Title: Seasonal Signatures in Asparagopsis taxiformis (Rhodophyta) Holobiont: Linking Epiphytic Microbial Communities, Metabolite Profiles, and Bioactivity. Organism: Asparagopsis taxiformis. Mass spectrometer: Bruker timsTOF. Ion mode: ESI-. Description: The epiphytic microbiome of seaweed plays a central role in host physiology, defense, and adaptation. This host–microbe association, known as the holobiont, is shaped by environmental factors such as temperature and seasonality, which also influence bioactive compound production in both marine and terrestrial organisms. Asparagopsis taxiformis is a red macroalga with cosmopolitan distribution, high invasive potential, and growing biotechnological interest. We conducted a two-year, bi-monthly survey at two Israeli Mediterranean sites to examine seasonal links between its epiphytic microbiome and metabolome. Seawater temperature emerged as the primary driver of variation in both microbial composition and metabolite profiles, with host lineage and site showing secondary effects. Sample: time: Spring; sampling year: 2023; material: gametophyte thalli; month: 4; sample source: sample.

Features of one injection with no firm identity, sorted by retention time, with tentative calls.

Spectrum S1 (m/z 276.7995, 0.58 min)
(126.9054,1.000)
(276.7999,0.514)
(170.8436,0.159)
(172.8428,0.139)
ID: Likely inorganic or metal-containing ion. (p = 0.80)

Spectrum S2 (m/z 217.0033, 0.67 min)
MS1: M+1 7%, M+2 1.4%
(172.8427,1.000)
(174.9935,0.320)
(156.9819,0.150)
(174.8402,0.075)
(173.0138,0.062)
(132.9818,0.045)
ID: Likely inorganic or metal-containing ion. (p = 0.80)

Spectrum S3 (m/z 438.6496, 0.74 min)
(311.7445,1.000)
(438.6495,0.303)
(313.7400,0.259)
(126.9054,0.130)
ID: Likely inorganic or metal-containing ion. This scan alone may not settle the call. (p = 0.78)

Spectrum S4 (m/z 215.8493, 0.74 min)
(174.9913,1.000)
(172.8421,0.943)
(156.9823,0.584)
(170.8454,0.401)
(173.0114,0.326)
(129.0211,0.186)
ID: Likely inorganic or metal-containing ion. (p = 0.80)

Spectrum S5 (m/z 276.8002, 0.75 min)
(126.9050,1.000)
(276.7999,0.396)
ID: Likely inorganic or metal-containing ion. This scan alone may not settle the call. (p = 0.78)

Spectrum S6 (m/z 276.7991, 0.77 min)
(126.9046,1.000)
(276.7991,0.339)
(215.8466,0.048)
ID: Likely inorganic or metal-containing ion. This scan alone may not settle the call. (p = 0.78)

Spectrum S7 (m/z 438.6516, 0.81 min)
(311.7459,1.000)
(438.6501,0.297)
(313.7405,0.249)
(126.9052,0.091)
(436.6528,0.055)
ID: Likely inorganic or metal-containing ion. This scan alone may not settle the call. (p = 0.67)

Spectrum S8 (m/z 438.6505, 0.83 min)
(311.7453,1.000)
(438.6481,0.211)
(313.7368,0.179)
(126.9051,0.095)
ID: Likely inorganic or metal-containing ion. This scan alone may not settle the call. (p = 0.78)

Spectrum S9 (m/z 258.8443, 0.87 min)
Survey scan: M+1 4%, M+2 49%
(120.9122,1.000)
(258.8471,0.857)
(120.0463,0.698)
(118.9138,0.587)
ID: Likely inorganic or metal-containing ion. This scan alone may not settle the call. (p = 0.78)

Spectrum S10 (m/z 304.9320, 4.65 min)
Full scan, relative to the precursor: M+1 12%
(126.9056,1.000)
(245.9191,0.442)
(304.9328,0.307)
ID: Likely inorganic or metal-containing ion. (p = 0.80)

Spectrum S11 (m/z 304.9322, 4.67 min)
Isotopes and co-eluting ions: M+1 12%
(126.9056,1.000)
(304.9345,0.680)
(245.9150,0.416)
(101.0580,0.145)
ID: Likely inorganic or metal-containing ion. (p = 0.80)

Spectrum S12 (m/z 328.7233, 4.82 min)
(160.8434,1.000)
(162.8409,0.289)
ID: Likely inorganic or metal-containing ion. This scan alone may not settle the call. (p = 0.78)

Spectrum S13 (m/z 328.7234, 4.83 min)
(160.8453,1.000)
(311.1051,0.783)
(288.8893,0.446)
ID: Likely inorganic or metal-containing ion. This scan alone may not settle the call. (p = 0.78)

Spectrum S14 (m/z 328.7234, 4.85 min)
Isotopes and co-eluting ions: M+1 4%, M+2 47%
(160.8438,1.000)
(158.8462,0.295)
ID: Likely inorganic or metal-containing ion. This scan alone may not settle the call. (p = 0.78)

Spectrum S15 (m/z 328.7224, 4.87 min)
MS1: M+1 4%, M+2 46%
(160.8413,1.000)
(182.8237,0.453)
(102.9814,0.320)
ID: Likely inorganic or metal-containing ion. This scan alone may not settle the call. (p = 0.78)

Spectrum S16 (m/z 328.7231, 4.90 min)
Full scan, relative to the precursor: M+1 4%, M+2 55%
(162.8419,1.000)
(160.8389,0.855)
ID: Likely inorganic or metal-containing ion. This scan alone may not settle the call. (p = 0.78)

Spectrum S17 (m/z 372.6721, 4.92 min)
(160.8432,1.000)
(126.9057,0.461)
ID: Likely inorganic or metal-containing ion. This scan alone may not settle the call. (p = 0.78)

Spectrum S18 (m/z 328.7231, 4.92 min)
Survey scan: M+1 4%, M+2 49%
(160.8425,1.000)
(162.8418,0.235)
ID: Likely inorganic or metal-containing ion. This scan alone may not settle the call. (p = 0.78)

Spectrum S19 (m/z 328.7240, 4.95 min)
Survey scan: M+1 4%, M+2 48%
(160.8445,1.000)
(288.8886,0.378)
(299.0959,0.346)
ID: Likely inorganic or metal-containing ion. This scan alone may not settle the call. (p = 0.78)
